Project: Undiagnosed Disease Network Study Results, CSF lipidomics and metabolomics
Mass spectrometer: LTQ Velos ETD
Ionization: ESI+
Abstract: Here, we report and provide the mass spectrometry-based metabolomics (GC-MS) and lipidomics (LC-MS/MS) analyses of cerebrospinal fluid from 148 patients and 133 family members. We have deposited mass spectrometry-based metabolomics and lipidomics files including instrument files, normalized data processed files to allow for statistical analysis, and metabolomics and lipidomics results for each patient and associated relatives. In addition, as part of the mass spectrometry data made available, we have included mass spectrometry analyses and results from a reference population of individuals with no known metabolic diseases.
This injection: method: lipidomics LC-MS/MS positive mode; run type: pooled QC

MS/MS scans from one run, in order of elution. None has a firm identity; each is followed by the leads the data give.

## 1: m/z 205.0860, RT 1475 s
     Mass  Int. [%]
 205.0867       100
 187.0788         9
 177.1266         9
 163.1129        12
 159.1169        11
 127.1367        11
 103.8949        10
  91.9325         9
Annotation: Ion formula probably C12H13O3+. A better scan would help confirm this.

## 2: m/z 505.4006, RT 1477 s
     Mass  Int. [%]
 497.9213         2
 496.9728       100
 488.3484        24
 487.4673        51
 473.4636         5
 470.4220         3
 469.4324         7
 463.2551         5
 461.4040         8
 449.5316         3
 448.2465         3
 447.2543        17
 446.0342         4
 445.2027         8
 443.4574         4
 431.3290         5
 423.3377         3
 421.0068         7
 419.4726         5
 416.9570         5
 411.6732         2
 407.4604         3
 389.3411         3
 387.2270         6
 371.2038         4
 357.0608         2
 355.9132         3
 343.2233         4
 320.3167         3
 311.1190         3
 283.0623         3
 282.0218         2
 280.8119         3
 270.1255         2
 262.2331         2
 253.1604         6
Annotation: Ion formula probably C30H53N2O4+. A better scan would help confirm this. Some main peaks are unassigned, so the spectrum may be mixed.

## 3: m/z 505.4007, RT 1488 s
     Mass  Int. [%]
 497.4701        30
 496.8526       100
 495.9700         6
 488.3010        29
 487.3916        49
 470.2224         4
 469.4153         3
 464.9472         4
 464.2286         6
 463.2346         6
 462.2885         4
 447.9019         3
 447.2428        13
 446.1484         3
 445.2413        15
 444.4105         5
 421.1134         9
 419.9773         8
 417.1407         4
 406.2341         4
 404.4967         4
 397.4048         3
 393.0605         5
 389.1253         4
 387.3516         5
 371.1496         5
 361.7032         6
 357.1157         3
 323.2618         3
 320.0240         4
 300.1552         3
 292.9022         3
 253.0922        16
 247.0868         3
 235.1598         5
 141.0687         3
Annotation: Ion formula probably C30H53N2O4+. A better scan would help confirm this.

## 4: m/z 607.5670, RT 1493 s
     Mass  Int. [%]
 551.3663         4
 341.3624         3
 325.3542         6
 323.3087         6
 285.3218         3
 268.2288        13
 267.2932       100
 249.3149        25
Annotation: The ion is C39H75O4+. A better scan would help confirm this.

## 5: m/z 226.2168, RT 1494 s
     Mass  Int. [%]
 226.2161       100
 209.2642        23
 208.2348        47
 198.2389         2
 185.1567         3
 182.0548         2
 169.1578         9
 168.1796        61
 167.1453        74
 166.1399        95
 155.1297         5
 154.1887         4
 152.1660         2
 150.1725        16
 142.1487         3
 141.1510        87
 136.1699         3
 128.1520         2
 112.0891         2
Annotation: Ion formula probably C14H28NO+. A better scan would help confirm this. Some main peaks are unassigned, so the spectrum may be mixed.

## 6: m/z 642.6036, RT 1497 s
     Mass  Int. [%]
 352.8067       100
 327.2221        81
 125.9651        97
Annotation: The ion is C39H80NO5+.

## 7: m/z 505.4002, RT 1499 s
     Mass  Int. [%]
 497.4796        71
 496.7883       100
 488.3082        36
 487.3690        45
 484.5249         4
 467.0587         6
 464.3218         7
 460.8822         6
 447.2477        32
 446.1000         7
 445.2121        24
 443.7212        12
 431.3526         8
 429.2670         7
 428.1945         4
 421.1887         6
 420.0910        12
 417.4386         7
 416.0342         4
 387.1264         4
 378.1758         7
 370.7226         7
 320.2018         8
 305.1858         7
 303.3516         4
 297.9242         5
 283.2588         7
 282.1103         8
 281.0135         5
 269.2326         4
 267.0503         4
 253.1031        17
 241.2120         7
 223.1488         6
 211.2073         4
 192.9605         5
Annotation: Ion formula probably C30H53N2O4+. A better scan would help confirm this.

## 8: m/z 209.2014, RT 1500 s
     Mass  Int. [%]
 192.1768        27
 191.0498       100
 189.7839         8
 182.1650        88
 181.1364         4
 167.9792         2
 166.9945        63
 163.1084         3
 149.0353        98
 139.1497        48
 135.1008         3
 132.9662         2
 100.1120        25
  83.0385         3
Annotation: The ion is C13H25N2+. A better scan would help confirm this. Some main peaks are unassigned, so the spectrum may be mixed.

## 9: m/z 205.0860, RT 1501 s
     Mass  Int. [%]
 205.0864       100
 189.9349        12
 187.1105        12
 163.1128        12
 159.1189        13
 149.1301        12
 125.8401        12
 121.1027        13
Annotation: Ion formula probably C12H13O3+. A better scan would help confirm this.

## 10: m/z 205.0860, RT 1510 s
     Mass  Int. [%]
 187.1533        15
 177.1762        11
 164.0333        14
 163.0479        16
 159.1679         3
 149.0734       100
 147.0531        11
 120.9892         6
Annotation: Ion formula probably C12H13O3+. A better scan would help confirm this. Some main peaks are unassigned, so the spectrum may be mixed.

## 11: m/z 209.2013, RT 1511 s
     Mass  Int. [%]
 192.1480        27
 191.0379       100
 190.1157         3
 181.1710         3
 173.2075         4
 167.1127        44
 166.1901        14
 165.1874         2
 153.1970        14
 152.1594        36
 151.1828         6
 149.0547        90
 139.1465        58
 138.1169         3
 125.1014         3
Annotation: The ion is C13H25N2+. A better scan would help confirm this. Some main peaks are unassigned, so the spectrum may be mixed.

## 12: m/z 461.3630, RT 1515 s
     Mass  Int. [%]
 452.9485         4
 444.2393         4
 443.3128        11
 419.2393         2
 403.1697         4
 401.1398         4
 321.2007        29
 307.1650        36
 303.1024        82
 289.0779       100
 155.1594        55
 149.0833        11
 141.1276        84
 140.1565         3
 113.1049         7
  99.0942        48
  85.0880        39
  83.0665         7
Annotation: The ion is C29H49O4+. A better scan would help confirm this. Some main peaks are unassigned, so the spectrum may be mixed.

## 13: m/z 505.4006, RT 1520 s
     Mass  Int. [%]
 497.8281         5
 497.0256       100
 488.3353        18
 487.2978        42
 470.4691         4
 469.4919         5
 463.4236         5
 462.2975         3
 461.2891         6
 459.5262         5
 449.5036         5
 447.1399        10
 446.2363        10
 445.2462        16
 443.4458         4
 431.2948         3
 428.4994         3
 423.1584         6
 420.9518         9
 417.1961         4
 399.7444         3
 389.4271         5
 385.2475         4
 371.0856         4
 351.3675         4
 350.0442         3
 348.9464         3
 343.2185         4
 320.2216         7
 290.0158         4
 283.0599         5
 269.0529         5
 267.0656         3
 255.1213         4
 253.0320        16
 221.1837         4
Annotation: Ion formula probably C30H53N2O4+. A better scan would help confirm this. Some main peaks are unassigned, so the spectrum may be mixed.

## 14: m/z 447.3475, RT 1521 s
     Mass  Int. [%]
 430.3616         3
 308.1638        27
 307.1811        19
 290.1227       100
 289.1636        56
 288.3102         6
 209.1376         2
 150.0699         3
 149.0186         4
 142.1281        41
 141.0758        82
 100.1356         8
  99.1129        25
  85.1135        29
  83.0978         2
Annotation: Ion formula probably C28H47O4+. A better scan would help confirm this. Some main peaks are unassigned, so the spectrum may be mixed.

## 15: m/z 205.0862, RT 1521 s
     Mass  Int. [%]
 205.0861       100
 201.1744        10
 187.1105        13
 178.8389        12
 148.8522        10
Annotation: Ion formula probably C12H13O3+.

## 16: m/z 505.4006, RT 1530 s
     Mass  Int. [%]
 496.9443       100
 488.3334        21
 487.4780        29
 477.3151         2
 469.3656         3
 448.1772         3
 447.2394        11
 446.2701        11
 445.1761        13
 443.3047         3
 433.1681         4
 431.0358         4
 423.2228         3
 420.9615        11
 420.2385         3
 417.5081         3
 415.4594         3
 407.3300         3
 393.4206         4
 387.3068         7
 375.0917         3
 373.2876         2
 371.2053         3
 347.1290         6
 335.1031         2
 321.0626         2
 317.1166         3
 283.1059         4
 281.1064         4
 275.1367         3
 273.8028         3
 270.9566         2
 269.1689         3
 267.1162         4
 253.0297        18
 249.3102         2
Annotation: Ion formula probably C30H53N2O4+. A better scan would help confirm this. Some main peaks are unassigned, so the spectrum may be mixed.
